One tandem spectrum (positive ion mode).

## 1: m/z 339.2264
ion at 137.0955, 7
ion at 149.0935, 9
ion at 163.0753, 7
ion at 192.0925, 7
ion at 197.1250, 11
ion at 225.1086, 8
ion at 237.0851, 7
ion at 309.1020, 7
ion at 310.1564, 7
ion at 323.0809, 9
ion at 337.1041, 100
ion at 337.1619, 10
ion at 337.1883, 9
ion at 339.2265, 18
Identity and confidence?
Tentative composition C16H32N2NaO4+. Another ion of the same compound would help confirm this. Much of the strong signal is not assigned to this ion. Eluted at 233 s.

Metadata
Species: Homo sapiens
MS platform: maXis
Study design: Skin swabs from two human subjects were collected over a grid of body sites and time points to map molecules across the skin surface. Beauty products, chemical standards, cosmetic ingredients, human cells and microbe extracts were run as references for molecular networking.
Material: skin swab
Project: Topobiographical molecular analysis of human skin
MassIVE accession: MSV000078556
